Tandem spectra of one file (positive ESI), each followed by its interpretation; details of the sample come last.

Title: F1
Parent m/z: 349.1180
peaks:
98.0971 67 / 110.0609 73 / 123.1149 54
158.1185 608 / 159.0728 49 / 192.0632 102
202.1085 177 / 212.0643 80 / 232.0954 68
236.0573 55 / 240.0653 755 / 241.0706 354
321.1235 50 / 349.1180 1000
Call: Ion formula probably C20H17N2O4+. Eluted at 3.2 min.

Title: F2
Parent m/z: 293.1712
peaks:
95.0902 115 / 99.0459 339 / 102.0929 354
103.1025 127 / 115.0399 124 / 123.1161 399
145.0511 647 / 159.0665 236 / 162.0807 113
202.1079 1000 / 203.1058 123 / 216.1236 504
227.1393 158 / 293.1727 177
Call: Mass differences fit C3H9NO2 to 202.1079. Small ions: 115.0399 C5H7O3+. Eluted at 3.6 min.

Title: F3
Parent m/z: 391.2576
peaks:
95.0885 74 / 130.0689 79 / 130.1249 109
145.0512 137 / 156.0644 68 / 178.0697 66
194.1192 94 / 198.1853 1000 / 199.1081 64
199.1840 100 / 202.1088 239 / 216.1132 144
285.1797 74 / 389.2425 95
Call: Not annotated. Eluted at 4.3 min.

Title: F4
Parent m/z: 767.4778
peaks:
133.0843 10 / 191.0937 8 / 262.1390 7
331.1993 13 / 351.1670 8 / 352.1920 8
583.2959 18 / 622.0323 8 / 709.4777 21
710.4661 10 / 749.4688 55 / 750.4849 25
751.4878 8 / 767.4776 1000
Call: Mass differences fit H2O to 749.4688. Eluted at 5.1 min.

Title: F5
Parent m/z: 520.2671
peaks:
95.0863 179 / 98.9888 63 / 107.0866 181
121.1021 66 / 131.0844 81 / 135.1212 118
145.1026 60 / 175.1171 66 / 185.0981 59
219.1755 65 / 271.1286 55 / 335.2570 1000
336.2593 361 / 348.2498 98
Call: Ion formula probably C24H43NO9P+. Likely class: Glycerophospholipids. Eluted at 5.3 min.

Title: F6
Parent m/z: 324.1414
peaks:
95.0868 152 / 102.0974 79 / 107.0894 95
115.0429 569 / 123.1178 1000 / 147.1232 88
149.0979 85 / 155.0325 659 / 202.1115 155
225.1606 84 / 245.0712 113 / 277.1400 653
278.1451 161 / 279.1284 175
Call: Fragments: 155.0325 C5H8NaO4+, 123.1178 C9H15+. Ion formula probably C14H23NNaO6+. Eluted at 5.4 min.

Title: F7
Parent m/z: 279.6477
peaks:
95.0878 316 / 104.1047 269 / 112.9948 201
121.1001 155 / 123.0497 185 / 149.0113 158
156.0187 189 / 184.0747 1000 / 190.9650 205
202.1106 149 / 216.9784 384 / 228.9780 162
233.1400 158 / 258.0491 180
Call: Unassigned. Eluted at 5.8 min.

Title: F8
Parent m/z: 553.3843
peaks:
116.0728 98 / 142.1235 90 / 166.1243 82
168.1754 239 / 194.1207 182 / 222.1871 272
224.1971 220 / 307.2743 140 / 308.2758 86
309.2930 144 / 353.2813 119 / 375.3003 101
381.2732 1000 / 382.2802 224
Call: Small ions: 168.1754 C11H22N+, 166.1243 C10H16NO+, 142.1235 C8H16NO+. Eluted at 5.9 min.

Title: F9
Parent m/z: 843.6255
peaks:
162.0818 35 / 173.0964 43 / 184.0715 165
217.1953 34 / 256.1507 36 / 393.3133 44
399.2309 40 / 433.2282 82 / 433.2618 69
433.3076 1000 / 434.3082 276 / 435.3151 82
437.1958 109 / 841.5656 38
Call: Ion formula probably C56H84NaO4+. Another ion of the same compound would help confirm this. Eluted at 7.6 min.

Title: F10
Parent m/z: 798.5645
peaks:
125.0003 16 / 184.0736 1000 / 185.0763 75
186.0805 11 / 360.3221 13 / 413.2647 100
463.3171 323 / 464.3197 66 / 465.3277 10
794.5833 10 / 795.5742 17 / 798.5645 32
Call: C44H81NO9P+; most likely C44H80NO9P as [M+H]+. No structure assigned. Eluted at 8.4 min.

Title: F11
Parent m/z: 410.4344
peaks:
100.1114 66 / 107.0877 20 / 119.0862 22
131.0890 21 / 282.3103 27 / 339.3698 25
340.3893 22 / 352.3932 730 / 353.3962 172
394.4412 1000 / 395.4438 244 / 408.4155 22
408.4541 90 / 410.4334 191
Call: Ion formula probably C27H56NO+. Eluted at 8.7 min.

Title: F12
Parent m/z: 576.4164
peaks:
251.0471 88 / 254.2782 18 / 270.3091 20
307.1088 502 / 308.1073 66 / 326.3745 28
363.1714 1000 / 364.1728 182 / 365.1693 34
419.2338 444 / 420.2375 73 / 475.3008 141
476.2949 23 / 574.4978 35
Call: Tentative formulas, best first: C34H59NO4P+ (score 0.21, explains 67%). Eluted at 9.0 min.

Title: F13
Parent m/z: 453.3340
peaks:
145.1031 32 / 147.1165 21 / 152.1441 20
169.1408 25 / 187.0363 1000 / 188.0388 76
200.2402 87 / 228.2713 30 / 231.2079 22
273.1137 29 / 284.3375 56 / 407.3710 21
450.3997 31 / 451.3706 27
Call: Ion formula probably C28H46NaO3+. Another ion of the same compound would help confirm this. Eluted at 9.2 min.

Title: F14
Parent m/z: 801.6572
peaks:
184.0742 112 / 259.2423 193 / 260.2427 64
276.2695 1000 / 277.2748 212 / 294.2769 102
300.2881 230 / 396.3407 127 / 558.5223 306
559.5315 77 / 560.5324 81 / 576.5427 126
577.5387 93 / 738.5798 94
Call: Peaks explained: 559.5315 C34H71O5+, 276.2695 C19H34N+, 259.2423 C19H31+. C45H89N2O9+; most likely C45H85NO9 as [M+NH4]+. No structure assigned. Likely class: Sphingolipids. Eluted at 9.3 min.

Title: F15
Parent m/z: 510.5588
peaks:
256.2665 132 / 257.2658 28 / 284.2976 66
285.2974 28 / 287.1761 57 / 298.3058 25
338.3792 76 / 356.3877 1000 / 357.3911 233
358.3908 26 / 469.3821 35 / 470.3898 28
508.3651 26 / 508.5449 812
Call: Tentative formulas, best first: C34H72NO+ (score 0.45, explains 44%). Eluted at 9.6 min.

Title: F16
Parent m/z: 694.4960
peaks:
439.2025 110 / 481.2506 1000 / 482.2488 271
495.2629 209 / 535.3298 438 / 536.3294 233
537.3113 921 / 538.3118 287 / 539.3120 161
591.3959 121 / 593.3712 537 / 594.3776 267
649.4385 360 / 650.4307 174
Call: Mass differences fit C2H7N to 649.4385. Eluted at 10.1 min.

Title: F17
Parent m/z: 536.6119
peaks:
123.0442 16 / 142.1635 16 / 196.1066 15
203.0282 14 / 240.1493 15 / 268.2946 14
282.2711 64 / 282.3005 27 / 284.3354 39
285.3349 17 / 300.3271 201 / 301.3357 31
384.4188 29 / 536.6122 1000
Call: Ion formula probably C37H78N+. A better scan would help confirm this. Eluted at 11.7 min.

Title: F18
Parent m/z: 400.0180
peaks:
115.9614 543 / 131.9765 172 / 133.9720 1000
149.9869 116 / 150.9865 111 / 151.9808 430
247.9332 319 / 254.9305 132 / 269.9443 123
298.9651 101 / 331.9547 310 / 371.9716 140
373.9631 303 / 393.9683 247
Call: Reads as inorganic or metal-containing ion. Eluted at 12.9 min.

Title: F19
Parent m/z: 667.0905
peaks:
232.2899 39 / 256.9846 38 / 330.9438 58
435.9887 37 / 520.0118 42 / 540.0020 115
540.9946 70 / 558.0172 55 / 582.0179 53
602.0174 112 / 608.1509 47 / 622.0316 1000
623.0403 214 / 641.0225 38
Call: No annotation. Eluted at 13.8 min.

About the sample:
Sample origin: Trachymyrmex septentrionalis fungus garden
Instrument: maXis
Extract: dichloromethane:methanol 2:1
Material: fungus garden
Method: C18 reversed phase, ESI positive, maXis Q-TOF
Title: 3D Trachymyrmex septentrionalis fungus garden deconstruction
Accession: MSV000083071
